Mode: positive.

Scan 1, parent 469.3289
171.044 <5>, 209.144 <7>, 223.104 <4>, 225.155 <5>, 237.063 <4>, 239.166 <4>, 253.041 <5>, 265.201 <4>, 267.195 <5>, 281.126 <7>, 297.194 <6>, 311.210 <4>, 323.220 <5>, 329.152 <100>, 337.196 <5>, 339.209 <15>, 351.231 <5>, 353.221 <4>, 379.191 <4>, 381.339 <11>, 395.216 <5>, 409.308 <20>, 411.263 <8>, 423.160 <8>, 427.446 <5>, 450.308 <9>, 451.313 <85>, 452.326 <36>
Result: Mass differences fit C2H4O2 to 409.308. Tentative composition C28H46NaO4+. This ion alone may not settle the call. tR 915 s.

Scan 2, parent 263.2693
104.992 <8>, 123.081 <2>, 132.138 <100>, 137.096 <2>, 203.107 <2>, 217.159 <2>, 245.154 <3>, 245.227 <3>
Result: Tentative composition C14H35N2O2+. Estimated probability 0.74. tR 920 s.

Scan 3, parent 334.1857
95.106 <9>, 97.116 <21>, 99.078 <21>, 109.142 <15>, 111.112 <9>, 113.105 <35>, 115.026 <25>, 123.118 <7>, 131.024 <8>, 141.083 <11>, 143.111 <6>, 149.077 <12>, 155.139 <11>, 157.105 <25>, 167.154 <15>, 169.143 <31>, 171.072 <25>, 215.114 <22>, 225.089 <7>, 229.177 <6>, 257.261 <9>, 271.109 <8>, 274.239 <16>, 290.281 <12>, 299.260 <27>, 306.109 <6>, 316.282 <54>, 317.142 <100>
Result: By mass alone: 167.154 C10H19N2+, 123.118 C9H15+. No confident formula. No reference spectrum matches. tR 926 s.

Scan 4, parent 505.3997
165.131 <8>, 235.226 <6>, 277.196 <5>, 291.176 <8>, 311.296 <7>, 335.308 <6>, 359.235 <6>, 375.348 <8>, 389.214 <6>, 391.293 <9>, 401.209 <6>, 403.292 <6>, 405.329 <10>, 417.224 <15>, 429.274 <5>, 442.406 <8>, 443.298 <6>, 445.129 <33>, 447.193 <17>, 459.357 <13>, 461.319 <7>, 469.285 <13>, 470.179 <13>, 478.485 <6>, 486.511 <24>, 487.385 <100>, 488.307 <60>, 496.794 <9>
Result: Mass differences fit C2H6O to 459.357. Tentative composition C30H53N2O4+. A better scan would help confirm this. tR 928 s.

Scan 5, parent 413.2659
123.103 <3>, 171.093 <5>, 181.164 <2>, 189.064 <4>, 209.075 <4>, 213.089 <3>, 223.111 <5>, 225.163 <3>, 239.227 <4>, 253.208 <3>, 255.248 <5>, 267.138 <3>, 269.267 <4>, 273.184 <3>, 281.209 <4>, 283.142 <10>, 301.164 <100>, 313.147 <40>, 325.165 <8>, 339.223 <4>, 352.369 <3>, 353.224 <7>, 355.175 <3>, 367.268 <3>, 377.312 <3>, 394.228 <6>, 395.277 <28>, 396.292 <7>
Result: Tentative composition C24H38NaO4+. A better scan would help confirm this. Much of the strong signal is not assigned to this ion. tR 929 s.

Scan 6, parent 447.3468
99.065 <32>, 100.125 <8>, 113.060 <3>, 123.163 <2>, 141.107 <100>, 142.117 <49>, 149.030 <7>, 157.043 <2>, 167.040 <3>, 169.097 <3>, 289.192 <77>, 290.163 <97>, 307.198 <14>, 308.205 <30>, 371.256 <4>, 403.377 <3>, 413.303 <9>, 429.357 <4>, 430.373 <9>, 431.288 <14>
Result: Tentative composition C28H47O4+. Much of the strong signal is not assigned to this ion. tR 943 s.

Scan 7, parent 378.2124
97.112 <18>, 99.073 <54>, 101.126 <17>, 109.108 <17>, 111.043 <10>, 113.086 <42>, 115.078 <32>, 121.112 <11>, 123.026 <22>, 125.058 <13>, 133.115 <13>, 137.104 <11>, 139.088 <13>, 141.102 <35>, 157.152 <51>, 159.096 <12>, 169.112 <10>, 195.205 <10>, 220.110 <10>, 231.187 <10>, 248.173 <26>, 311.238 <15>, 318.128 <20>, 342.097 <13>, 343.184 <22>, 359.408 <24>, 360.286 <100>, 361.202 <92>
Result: By mass alone: 141.102 C7H13N2O+. No confident formula. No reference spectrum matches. tR 947 s.

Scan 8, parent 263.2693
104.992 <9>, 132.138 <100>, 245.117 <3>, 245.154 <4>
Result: Tentative composition C14H35N2O2+. Estimated probability 0.74. tR 947 s.

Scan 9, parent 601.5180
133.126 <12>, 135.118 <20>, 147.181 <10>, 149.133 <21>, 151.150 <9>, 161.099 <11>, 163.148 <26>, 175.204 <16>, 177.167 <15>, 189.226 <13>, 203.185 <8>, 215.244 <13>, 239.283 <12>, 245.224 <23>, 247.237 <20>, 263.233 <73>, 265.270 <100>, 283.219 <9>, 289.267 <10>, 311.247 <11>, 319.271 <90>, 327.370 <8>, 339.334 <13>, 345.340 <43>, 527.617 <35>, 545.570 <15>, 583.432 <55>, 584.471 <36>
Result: Assigned ions: 163.148 C12H19+, 149.133 C11H17+, 135.118 C10H15+. Tentative composition C39H69O4+. Much of the strong signal is not assigned to this ion. tR 949 s.

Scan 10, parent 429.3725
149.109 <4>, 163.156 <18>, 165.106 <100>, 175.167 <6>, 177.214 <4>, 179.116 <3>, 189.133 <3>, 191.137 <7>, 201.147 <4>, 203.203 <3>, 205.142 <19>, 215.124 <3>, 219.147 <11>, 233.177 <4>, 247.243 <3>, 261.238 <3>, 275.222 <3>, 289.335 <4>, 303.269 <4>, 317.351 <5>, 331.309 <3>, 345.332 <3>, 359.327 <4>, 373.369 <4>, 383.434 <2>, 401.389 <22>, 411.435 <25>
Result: Tentative composition C29H49O2+. A better scan would help confirm this. Much of the strong signal is not assigned to this ion. tR 961 s.

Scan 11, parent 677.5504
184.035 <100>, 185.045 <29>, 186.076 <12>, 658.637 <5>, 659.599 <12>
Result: Tentative composition C37H76N2O6P+. The selected precursor is its M+2 isotope peak. tR 964 s.

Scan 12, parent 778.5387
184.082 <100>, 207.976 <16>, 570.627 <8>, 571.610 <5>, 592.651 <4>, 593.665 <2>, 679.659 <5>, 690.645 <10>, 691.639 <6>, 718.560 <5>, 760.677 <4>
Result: Tentative composition C44H77NO8P+. tR 968 s.

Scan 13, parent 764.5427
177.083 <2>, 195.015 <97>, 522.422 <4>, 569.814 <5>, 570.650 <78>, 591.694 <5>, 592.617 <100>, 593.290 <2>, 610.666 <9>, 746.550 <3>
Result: Tentative composition C40H79NO10P+. A better scan would help confirm this. Much of the strong signal is not assigned to this ion. tR 969 s.

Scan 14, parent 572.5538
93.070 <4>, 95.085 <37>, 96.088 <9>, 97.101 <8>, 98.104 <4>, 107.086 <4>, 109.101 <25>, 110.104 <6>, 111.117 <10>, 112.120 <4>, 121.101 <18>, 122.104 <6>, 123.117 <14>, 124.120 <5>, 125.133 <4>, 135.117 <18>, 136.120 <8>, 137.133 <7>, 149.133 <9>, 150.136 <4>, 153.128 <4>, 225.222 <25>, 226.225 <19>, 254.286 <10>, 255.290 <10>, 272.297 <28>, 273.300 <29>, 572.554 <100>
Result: By mass alone: 149.133 C11H17+, 135.117 C10H15+, 123.117 C9H15+, 121.101 C9H13+, 111.117 C8H15+, 109.101 C8H13+, 97.101 C7H13+, 95.085 C7H11+. No confident formula. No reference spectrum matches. tR 972 s.

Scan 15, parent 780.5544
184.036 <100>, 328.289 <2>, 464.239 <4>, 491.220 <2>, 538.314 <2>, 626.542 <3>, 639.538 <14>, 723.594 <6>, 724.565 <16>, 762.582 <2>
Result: Mass differences fit C2H8NO4P to 639.538. Tentative composition C44H79NO8P+. tR 976 s.

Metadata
Instrument: LTQ Velos ETD
Run type: pooled QC
Method: LC-MS/MS lipidomics positive mode
Data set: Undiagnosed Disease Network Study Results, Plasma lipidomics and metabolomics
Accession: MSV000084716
